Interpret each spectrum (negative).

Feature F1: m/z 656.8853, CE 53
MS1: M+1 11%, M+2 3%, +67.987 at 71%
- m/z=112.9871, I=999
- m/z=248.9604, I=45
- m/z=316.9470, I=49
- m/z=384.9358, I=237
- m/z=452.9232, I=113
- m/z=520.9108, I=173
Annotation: Reads as inorganic or metal-containing ion. RT 671 s.

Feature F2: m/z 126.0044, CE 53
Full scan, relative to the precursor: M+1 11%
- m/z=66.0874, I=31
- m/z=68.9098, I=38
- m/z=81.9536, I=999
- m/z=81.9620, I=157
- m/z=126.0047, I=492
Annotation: Reads as inorganic or metal-containing ion. RT 665 s.

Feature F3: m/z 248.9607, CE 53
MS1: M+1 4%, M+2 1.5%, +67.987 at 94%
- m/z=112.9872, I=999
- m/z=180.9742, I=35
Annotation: Reads as inorganic or metal-containing ion. RT 668 s.

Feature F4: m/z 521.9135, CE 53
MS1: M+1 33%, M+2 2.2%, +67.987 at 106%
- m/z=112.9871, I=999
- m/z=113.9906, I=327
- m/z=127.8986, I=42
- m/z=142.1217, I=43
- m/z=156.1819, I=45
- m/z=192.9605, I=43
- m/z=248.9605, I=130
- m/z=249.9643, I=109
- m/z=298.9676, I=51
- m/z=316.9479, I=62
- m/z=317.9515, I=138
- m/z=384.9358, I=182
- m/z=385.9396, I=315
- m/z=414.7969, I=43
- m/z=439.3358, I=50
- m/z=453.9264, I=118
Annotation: Reads as inorganic or metal-containing ion. RT 675 s.

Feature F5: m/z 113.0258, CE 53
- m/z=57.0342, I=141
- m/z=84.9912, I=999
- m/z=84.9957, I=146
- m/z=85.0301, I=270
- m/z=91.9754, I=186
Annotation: Not annotated. The spectrum may be mixed. RT 668 s.

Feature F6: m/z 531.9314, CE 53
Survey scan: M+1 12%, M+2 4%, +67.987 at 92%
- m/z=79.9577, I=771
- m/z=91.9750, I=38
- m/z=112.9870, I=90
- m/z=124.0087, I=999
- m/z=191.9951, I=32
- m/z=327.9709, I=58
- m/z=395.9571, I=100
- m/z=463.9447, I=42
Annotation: Reads as inorganic or metal-containing ion. RT 675 s.

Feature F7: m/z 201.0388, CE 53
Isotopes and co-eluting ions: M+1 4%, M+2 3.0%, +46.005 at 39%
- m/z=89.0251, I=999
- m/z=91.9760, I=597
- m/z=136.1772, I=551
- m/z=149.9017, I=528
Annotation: Ion formula probably C7H6N4NaO2-. Another ion of the same compound would help confirm this. Some main peaks are unassigned, so the spectrum may be mixed. RT 665 s.

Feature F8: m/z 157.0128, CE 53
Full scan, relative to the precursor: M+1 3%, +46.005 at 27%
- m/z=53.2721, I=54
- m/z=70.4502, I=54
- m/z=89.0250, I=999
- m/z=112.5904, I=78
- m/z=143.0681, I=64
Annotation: Ion formula probably C5H2N4NaO-. Another ion of the same compound would help confirm this. Some main peaks are unassigned, so the spectrum may be mixed. RT 665 s.

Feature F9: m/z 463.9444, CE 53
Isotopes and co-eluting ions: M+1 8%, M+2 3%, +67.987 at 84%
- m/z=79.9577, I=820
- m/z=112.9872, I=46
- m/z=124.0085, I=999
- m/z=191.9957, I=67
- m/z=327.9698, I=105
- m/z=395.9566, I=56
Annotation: Reads as inorganic or metal-containing ion. RT 672 s.

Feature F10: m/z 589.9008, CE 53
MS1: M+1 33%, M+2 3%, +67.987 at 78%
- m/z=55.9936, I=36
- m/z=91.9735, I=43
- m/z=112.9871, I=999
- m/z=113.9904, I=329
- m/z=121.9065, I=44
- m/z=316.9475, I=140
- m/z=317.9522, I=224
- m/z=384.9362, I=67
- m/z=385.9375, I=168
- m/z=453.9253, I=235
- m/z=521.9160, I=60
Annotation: Reads as inorganic or metal-containing ion. RT 675 s.

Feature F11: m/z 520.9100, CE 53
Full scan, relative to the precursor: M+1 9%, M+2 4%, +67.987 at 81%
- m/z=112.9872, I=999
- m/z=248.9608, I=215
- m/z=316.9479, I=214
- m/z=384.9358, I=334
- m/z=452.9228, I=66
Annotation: Reads as inorganic or metal-containing ion. RT 669 s.

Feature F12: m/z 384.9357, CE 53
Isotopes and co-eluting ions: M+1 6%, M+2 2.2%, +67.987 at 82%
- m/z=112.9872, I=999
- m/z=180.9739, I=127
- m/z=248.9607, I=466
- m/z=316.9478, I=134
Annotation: Probably not a sample metabolite as such: salt cluster ion, C6O6F9Na2-. RT 668 s.

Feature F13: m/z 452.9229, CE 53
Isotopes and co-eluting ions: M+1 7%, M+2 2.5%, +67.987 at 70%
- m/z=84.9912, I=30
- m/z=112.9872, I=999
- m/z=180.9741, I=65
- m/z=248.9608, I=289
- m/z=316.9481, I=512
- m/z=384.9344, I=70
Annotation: Reads as inorganic or metal-containing ion. RT 669 s.

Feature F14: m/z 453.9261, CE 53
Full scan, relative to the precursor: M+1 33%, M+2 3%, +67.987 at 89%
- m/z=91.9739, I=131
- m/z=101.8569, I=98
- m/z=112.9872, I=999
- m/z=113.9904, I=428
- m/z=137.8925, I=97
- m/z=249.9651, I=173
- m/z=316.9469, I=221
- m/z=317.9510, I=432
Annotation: Reads as inorganic or metal-containing ion. RT 675 s.

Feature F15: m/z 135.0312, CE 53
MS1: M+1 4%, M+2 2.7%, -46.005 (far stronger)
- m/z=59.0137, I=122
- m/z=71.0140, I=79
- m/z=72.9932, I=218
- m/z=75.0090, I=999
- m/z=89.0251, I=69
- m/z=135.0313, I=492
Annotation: Ion formula probably C5H3N4O-. This scan alone may not settle the call. Some main peaks are unassigned, so the spectrum may be mixed. RT 665 s.

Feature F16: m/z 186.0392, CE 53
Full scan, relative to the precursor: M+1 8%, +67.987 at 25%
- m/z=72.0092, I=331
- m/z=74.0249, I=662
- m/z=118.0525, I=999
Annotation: Unknown. RT 675 s.

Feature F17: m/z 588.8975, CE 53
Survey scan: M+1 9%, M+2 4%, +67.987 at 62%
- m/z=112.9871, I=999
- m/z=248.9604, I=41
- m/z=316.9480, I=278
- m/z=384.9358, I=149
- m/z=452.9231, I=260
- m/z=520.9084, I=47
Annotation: Reads as inorganic or metal-containing ion. RT 669 s.

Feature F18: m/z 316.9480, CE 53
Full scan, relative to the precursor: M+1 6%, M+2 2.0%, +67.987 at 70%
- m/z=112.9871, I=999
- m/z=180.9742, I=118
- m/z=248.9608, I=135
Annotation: Probably not a sample metabolite as such: salt cluster ion, C5HO6F6Na2-. RT 668 s.

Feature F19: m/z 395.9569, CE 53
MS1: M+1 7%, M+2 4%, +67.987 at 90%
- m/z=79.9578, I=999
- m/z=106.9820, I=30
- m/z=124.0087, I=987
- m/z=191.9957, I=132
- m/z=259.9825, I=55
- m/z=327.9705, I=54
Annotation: Reads as inorganic or metal-containing ion. RT 672 s.

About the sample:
Source: Rattus norvegicus
MS platform: Thermo Q Exactive Orbitrap
Health: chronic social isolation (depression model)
Dose: 15 mg/kg/day
Time: 3 weeks treatment
Treatment: fluoxetine
Material: serum
This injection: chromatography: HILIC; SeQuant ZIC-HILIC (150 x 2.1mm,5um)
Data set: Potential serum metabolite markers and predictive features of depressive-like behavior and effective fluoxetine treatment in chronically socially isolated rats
